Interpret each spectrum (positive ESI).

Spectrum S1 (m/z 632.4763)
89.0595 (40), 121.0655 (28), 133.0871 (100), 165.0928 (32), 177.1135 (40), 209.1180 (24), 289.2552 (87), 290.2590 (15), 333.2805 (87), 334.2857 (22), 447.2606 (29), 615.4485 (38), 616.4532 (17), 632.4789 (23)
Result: [M+NH4]+ of C34H62O9; a weak lead is CCCCCCCCc1ccc(OCCOCCOCCOCCOCCOCCOCCOCCOCCCC)cc1 or something close to it. (p = 0.50). RT 8.0 min.
Peaks: 632.4789: C34H66NO9+ precursor; 615.4485: C34H63O9+ (loss of NH3); 447.2606: C22H39O9+; 333.2805: C22H37O2+; 289.2552: C20H33O+; 209.1180: C12H17O3+; 165.0928: C10H13O2+; 121.0655: C8H9O+

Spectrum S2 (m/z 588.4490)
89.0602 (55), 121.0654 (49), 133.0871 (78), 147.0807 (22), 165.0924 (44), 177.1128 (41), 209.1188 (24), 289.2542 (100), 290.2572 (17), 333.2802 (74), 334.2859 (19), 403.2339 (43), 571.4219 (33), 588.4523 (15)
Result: Ion C32H62NO8+, likely [M+NH4]+ of C32H58O8; structure open. (p = 0.84). RT 8.1 min.
Structure candidates for C32H58O8 [M+NH4]+, most likely first: 0.53 CCCCCCCCCCCCc1ccc(OCCOCCOCCOCCOCCOCCOCCO)cc1; 0.47 none of these
Peaks: 588.4523: C32H62NO8+ precursor; 571.4219: C32H59O8+ (loss of NH3); 403.2339: C20H35O8+; 289.2542: C20H33O+; 209.1188: C12H17O3+; 165.0924: C10H13O2+; 147.0807: C10H11O+; 121.0654: C8H9O+

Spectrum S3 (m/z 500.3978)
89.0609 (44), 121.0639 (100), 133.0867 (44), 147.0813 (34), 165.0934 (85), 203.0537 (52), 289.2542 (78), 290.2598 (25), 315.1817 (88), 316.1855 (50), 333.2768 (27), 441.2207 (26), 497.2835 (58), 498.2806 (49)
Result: Ion C28H54NO6+, likely [M+NH4]+ of C28H50O6; structure open. RT 8.2 min.

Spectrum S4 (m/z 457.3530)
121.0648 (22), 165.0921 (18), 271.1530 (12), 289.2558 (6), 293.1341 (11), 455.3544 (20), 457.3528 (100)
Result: Tentative composition C26H49O6+. RT 8.2 min.

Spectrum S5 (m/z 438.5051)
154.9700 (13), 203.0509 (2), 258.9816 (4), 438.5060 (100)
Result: Tentative composition C30H64N+. RT 9.0 min.

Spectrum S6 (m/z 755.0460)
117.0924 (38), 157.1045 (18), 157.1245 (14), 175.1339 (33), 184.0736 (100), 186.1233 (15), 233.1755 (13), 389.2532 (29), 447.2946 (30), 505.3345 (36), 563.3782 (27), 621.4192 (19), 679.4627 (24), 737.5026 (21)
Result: Low-mass fragments fit 117.0924 C6H13O2+. RT 9.5 min.

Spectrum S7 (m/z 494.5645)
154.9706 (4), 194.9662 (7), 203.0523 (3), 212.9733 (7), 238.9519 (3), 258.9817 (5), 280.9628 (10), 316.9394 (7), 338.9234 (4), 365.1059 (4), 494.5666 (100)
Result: Likely inorganic or metal-containing ion. (p = 0.80). RT 9.7 min.

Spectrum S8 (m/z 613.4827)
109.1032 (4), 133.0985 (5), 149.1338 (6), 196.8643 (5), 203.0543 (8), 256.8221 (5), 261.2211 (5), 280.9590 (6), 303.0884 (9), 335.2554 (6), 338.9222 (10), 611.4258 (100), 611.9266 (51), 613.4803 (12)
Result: The ion is C39H65O5+. A better scan would help confirm this. Some main peaks are unassigned, so the spectrum may be mixed. RT 9.8 min.

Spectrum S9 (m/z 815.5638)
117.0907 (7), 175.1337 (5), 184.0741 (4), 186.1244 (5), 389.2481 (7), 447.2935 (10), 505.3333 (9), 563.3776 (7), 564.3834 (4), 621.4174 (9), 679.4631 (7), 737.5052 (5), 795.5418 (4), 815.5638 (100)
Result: No annotation. RT 9.9 min.

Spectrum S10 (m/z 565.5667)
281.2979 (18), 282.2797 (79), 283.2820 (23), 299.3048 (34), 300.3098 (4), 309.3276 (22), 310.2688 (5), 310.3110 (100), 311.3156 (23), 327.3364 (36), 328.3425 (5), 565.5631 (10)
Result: Likely N-[2-(hexadecanoylamino)ethyl]octadecanamide, CCCCCCCCCCCCCCCCCC(=O)NCCNC(=O)CCCCCCCCCCCCCCC or a close isomer (C36H72N2O2, [M+H]+). (p = 0.73). RT 10.0 min.
Structure candidates for C36H72N2O2 [M+H]+, most likely first: 0.73 N-[2-(hexadecanoylamino)ethyl]octadecanamide, CCCCCCCCCCCCCCCCCC(=O)NCCNC(=O)CCCCCCCCCCCCCCC; 0.27 none of these
Peaks: 565.5631: C36H73N2O2+ precursor; 327.3364: C20H43N2O+; 310.3110: C20H40NO+; 309.3276: C20H41N2+; 282.2797: C18H36NO+; 281.2979: C18H37N2+

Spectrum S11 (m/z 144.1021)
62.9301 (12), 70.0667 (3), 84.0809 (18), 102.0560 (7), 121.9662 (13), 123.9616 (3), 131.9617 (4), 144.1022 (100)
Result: Neutral losses: C3H6 to 102.0560, C2H4O2 to 84.0809. Low-mass fragments fit 102.0560 C4H8NO2+, 84.0809 C5H10N+. RT 10.1 min.

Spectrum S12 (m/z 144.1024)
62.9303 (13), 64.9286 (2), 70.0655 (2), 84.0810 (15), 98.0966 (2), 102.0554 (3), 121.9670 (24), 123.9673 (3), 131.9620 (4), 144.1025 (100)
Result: Likely inorganic or metal-containing ion. (p = 0.80). RT 10.6 min.

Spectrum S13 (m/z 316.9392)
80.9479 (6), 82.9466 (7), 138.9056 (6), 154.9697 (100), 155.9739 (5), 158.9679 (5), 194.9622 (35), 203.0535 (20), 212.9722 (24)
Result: Likely inorganic or metal-containing ion. (p = 0.80). RT 10.8 min.

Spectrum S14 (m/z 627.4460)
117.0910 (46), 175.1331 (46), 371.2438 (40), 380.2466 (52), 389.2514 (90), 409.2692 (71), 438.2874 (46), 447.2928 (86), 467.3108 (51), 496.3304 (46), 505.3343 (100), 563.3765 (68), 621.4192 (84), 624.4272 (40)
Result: No annotation. RT 10.8 min.

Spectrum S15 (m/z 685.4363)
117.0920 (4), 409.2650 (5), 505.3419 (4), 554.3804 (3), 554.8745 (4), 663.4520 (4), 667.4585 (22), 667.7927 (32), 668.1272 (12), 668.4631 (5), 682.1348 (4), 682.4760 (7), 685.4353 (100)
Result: Tentative composition C42H63NaO4P+. Another ion of the same compound would help confirm this. RT 11.5 min.

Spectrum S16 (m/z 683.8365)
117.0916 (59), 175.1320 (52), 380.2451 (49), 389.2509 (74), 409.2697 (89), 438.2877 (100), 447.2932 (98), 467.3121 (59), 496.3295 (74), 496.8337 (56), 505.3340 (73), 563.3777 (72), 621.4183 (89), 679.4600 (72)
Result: Unknown. RT 11.6 min.

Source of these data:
Source given for the study: food metagenome
MS platform: maXis
Preparation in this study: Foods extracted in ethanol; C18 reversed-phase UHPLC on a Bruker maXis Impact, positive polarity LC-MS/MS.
This injection: dose: 1x dilution; material: food; method: C18 RP-UHPLC, positive mode, maXis Impact; extract: ethanol
Study: FOOD Project - Plate 1
Keywords: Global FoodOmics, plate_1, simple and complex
